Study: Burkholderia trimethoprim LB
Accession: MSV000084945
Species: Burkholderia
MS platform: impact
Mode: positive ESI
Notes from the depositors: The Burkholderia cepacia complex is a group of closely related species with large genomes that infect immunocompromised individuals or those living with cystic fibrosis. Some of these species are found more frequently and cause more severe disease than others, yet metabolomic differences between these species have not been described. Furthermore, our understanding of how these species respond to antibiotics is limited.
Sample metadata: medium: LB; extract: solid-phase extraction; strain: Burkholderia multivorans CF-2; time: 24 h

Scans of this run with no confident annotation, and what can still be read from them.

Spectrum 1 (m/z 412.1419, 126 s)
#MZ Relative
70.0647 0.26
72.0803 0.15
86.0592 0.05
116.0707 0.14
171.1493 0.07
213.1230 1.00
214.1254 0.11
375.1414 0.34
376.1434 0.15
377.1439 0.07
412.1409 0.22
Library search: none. No confident formula. By mass alone: 171.1493 C9H19N2O+, 116.0707 C5H10NO2+, 72.0803 C4H10N+, 70.0647 C4H8N+.

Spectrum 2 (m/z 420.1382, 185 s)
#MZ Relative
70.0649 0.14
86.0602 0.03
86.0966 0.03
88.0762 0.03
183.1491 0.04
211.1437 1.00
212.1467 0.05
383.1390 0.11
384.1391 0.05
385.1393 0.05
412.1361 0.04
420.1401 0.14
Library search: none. Ranked ion formulas (unconfirmed): C19H22N3O8+ 0.41. By mass alone: 70.0649 C4H8N+.

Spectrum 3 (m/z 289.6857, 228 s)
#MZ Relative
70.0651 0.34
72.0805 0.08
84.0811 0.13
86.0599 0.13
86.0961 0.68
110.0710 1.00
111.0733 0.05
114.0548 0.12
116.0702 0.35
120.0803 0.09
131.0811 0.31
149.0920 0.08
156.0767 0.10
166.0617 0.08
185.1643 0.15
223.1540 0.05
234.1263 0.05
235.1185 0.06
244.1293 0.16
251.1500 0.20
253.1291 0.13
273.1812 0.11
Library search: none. No confident formula. By mass alone: 86.0961 C5H12N+, 86.0599 C4H8NO+, 84.0811 C5H10N+, 72.0805 C4H10N+, 70.0651 C4H8N+.

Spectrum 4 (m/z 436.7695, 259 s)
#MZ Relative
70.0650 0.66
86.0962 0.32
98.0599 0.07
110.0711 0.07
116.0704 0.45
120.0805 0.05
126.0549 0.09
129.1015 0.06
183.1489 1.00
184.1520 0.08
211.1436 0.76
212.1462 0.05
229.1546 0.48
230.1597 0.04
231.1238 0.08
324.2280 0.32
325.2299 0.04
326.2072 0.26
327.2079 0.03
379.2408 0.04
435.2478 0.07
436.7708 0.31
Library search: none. No confident formula. By mass alone: 129.1015 C6H13N2O+, 126.0549 C6H8NO2+, 116.0704 C5H10NO2+, 110.0711 C5H8N3+, 98.0599 C5H8NO+, 86.0962 C5H12N+, 70.0650 C4H8N+.

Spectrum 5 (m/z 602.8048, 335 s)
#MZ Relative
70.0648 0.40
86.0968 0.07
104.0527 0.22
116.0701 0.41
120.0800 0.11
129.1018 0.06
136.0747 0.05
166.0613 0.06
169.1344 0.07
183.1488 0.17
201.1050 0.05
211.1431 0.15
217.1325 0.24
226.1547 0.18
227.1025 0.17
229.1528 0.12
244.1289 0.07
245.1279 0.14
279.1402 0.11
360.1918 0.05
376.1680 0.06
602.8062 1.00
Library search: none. No confident formula. By mass alone: 129.1018 C6H13N2O+, 116.0701 C5H10NO2+, 70.0648 C4H8N+.

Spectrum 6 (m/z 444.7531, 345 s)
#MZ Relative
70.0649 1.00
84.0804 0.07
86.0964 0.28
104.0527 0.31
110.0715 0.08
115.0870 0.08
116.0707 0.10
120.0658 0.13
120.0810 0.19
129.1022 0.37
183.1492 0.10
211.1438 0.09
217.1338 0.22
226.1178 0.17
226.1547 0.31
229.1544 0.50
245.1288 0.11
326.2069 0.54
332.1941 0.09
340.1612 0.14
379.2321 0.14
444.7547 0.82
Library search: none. No confident formula. By mass alone: 129.1022 C6H13N2O+, 116.0707 C5H10NO2+, 110.0715 C5H8N3+, 86.0964 C5H12N+, 84.0804 C5H10N+, 70.0649 C4H8N+.

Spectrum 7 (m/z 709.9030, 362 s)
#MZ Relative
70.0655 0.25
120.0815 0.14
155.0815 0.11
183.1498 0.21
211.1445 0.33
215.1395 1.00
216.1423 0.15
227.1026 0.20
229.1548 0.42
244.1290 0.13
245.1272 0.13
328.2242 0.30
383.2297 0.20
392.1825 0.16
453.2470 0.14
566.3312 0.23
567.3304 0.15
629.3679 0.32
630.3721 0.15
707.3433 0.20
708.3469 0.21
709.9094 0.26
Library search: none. No confident formula. By mass alone: 155.0815 C7H11N2O2+.

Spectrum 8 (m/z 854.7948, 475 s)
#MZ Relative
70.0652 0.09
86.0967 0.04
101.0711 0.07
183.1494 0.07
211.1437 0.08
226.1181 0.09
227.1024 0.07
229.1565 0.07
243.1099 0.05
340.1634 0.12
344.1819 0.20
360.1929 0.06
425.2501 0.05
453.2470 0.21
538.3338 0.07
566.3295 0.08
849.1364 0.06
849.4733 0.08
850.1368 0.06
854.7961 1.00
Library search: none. No confident formula. By mass alone: 101.0711 C4H9N2O+, 86.0967 C5H12N+, 70.0652 C4H8N+.
